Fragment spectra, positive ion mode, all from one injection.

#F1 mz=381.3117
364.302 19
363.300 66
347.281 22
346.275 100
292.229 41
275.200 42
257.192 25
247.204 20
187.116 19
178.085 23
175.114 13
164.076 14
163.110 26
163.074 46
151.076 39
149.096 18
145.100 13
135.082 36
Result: Composition C22H41N2O3+; not identified further. This scan alone may not settle the call. Retention time: 307 s.

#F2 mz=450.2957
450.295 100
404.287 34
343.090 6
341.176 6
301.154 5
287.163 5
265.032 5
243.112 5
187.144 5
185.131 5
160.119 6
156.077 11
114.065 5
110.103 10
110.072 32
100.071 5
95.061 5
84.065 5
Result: Ion formula probably C24H40N3O5+. Retention time: 252 s.

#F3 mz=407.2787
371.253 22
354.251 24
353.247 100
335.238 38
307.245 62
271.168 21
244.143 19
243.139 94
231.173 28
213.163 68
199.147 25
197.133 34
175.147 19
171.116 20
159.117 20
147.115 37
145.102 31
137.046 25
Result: Composition C24H39O5+; not identified further. This scan alone may not settle the call. Retention time: 295 s.

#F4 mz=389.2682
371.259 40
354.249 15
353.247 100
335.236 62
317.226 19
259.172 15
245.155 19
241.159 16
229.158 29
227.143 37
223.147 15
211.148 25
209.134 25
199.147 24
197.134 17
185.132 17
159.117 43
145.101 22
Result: Likely CC(CCC(=O)O)C1CCC2C3C(O)C(O)C4CC(O)CCC4(C)C3CC(O)C12C or a close isomer (C24H40O6, [M+H-2H2O]+). Class: Steroids and steroid derivatives. Retention time: 278 s.
Ranked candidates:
  3beta,7alpha,12alpha-Trihydroxychol-5-en-24-oic Acid, CC(CCC(=O)O)C1CCC2C3C(O)C=C4CC(O)CCC4(C)C3CC(O)C12C as [M+H-H2O]+ (0.11)
  CC(CCC(=O)O)C1CCC2C3C(O)C(O)C4CC(O)CCC4(C)C3CC(O)C12C as [M+H-2H2O]+ (0.05)
  CC(CCC(=O)O)C1CCC2C3C(=O)C(O)C4CC(O)CCC4(C)C3CCC12C as [M+H-H2O]+ (0.04)
  none of these (0.80)
Peaks:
  371.259 C24H35O3+
  353.247 C24H33O2+
  317.226 C24H29+
  241.159 C17H21O+
  229.158 C16H21O+
  227.143 C16H19O+
  211.148 C16H19+
  199.147 C15H19+
  185.132 C14H17+
  159.117 C12H15+
  145.101 C11H13+

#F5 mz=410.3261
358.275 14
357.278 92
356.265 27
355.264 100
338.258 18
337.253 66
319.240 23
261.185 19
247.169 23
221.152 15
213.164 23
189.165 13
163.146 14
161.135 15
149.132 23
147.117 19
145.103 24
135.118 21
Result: Composition C24H44NO4+; not identified further. Some main peaks are unassigned, so the spectrum may be mixed. Retention time: 361 s.

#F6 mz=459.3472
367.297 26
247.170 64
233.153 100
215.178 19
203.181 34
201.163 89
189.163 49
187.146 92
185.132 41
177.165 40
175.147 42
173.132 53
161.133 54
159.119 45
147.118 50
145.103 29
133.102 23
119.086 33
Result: Composition C29H47O4+; not identified further. This scan alone may not settle the call. Retention time: 366 s.

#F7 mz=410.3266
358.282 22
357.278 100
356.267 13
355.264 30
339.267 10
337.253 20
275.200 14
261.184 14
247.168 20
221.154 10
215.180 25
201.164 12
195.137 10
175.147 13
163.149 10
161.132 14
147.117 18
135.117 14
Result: Likely ChenoDeoxyCholic acid, CC(CCC(=O)O)C1CCC2C3C(O)CC4CC(O)CCC4(C)C3CCC12C or a close isomer (C24H40O4, [M+NH4]+). Class: Steroids and steroid derivatives. Retention time: 358 s.
Ranked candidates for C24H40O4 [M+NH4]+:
  Deoxycholic acid, CC(CCC(=O)O)C1CCC2C3CCC4CC(O)CCC4(C)C3CC(O)C12C (0.30)
  ChenoDeoxyCholic acid, CC(CCC(=O)O)C1CCC2C3C(O)CC4CC(O)CCC4(C)C3CCC12C (0.09)
  Hyodeoxycholic acid, CC(CCC(=O)O)C1CCC2C3CC(O)C4CC(O)CCC4(C)C3CCC12C (0.09)
  CC(CCC(=O)O)C1CCC2C3CCC4CC(O)CCC4(C)C3C(O)CC12C (0.05)
  none of these (0.47)
Peaks:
  357.278 C24H37O2+
  339.267 C24H35O+
  221.154 C14H21O2+
  215.180 C16H23+
  201.164 C15H21+
  195.137 C12H19O2+
  163.149 C12H19+
  161.132 C12H17+
  147.117 C11H15+
  135.117 C10H15+

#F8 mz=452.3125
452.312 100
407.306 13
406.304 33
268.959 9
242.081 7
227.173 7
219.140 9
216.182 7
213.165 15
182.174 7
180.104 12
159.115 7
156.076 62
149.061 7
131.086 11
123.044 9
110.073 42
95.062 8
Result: Composition C24H42N3O5+; not identified further. This scan alone may not settle the call. Retention time: 260 s.

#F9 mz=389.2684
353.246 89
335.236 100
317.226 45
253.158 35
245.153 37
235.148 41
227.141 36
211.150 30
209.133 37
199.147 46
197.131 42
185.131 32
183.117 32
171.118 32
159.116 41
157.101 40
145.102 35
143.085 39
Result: Composition C24H37O4+; not identified further. Retention time: 294 s.

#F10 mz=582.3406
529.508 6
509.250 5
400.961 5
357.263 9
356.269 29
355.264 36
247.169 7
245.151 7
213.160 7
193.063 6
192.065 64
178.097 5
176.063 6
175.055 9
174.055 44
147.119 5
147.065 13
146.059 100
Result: Ion C34H48NO7+, likely [M+H]+ of C34H47NO7; structure open. Class: Steroids and steroid derivatives. This scan alone may not settle the call. Retention time: 368 s.
Ranked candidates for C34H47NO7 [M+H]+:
  CC(CCC(=O)O)C1CCC2C3C(O)CC4CC(OC(=O)CC5C(=O)Nc6ccccc65)CCC4(C)C3CC(O)C12C (in silico) (0.13)
  none of these (0.87)
Peaks:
  357.263 C20H37O5+
  355.264 C24H35O2+
  247.169 C16H23O2+
  192.065 C10H10NO3+
  174.055 C10H8NO2+
  146.059 C9H8NO+

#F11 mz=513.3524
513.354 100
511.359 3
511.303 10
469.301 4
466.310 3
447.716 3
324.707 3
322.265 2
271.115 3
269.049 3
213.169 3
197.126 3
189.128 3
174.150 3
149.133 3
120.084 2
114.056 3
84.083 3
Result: Low-mass fragments fit 149.133 C11H17+. Retention time: 327 s.

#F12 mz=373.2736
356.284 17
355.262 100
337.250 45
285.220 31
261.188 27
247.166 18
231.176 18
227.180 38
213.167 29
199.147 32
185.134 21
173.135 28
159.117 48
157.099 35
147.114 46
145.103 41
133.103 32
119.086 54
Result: Composition C24H37O3+; not identified further. Retention time: 347 s.

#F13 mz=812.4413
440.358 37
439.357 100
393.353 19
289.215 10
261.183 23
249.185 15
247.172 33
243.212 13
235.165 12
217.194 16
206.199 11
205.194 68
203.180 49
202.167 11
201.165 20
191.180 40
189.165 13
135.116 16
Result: Ion formula probably C41H66NO15+. This scan alone may not settle the call. Retention time: 364 s.

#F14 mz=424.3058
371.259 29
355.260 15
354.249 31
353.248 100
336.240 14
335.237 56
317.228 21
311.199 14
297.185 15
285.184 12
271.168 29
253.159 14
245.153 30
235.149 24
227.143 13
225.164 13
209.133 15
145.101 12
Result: [M+NH4]+ of C24H38O5; best candidate, uncertain: 7-Ketodeoxycholic acid, CC(CCC(=O)O)C1CCC2C3C(=O)CC4CC(O)CCC4(C)C3CC(O)C12C. Class: Steroids and steroid derivatives. Retention time: 293 s.
Ranked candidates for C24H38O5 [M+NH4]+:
  7-Ketodeoxycholic acid, CC(CCC(=O)O)C1CCC2C3C(=O)CC4CC(O)CCC4(C)C3CC(O)C12C (0.65)
  none of these (0.35)
Peaks:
  371.259 C24H35O3+
  353.248 C24H33O2+
  335.237 C24H31O+
  227.143 C16H19O+
  225.164 C17H21+
  209.133 C16H17+
  145.101 C11H13+

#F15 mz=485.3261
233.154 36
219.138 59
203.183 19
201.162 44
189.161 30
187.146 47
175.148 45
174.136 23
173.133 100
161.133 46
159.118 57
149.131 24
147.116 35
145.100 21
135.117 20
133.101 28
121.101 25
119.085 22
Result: Ion C30H45O5+, likely [M+H]+ of C30H44O5; structure open. Retention time: 304 s.
Peaks:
  233.154 C15H21O2+
  219.138 C14H19O2+
  175.148 C13H19+
  173.133 C13H17+
  161.133 C12H17+
  147.116 C11H15+
  145.100 C11H13+
  135.117 C10H15+
  133.101 C10H13+
  121.101 C9H13+
  119.085 C9H11+

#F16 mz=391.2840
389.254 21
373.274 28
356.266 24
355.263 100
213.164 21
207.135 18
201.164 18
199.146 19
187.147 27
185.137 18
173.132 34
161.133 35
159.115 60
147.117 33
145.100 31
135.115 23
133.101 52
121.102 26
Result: Ion C24H39O4+, likely [M+H]+ of C24H38O4; structure open. Retention time: 331 s.

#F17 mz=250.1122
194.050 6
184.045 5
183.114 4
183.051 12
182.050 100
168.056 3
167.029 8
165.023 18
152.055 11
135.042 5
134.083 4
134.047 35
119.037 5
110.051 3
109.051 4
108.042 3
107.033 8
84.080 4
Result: Ion formula probably C11H16N5S+. This scan alone may not settle the call. Retention time: 268 s.
Ranked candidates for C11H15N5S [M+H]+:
  N-(3-methylbut-2-enyl)-2-methylsulfanyl-7H-purin-6-amine, CSc1nc(NCC=C(C)C)c2[nH]cnc2n1 (0.26)
  none of these (0.74)
Peaks:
  194.050 C7H8N5S+
  182.050 C6H8N5S+
  165.023 C6H5N4S+

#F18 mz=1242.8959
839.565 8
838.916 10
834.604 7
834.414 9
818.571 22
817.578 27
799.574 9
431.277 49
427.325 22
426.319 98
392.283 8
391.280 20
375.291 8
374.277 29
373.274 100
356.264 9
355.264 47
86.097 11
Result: Low-mass fragments fit 86.097 C5H12N+. Retention time: 314 s.

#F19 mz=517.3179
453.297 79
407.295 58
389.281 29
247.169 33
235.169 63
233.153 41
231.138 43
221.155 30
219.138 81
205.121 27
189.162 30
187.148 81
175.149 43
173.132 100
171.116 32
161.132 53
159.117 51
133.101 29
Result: Low-mass fragments fit 173.132 C13H17+, 161.132 C12H17+. Retention time: 303 s.

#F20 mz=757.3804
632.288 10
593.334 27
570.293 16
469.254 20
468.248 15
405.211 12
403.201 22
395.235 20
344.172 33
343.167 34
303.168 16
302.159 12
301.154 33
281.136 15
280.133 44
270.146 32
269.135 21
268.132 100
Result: No annotation. Retention time: 287 s.

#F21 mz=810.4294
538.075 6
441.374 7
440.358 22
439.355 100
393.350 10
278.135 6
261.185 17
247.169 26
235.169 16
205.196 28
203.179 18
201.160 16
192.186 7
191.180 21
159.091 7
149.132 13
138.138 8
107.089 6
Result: Ion formula probably C41H64NO15+. Retention time: 370 s.

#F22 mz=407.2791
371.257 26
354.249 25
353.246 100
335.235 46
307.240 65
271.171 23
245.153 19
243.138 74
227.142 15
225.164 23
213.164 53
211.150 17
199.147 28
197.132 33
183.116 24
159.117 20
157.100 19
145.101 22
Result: [M+H]+ of C24H38O5, probably 3-alpha-7-beta-12-keto, CC(CCC(=O)O)C1CCC2C3C(O)CC4CC(O)CCC4(C)C3CC(=O)C12C. Retention time: 294 s.

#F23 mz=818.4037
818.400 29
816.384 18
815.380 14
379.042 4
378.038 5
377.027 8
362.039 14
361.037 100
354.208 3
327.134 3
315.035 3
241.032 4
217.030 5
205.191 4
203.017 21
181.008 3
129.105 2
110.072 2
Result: Ion formula probably C41H62NaO15+. The selected precursor is its M+1 isotope peak. Retention time: 364 s.

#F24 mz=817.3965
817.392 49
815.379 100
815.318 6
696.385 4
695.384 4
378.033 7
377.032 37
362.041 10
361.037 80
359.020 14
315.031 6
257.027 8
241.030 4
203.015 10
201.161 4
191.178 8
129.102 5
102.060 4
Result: Composition C41H62NaO15+; not identified further. Retention time: 368 s.

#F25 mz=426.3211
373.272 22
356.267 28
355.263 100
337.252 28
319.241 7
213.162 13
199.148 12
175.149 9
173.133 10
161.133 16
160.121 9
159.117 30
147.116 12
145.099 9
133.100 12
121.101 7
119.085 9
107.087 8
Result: [M+NH4]+ of C24H40O5, probably Muricholic acid, CC(CCC(=O)O)C1CCC2C3C(O)C(O)C4CC(O)CCC4(C)C3CCC12C. Class: Steroids and steroid derivatives. Retention time: 299 s.
Ranked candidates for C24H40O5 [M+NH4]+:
  Muricholic acid, CC(CCC(=O)O)C1CCC2C3C(O)C(O)C4CC(O)CCC4(C)C3CCC12C (0.71)
  CC(CCC(=O)O)C1CCC2C3C(O)CC4CC(O)CCC4(C)C3C(O)CC12C (0.05)
  none of these (0.24)
Peaks:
  355.263 C24H35O2+
  337.252 C24H33O+
  199.148 C15H19+
  175.149 C13H19+
  173.133 C13H17+
  161.133 C12H17+
  159.117 C12H15+
  147.116 C11H15+
  121.101 C9H13+
  119.085 C9H11+

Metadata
Organism: Mus musculus
MS platform: impact
Study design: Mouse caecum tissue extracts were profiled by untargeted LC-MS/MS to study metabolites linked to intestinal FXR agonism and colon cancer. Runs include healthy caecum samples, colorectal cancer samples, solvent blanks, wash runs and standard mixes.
Material: caecum tissue
Extract: methanol-water (1:1)
Method: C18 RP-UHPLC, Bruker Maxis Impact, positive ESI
Health: healthy
Title: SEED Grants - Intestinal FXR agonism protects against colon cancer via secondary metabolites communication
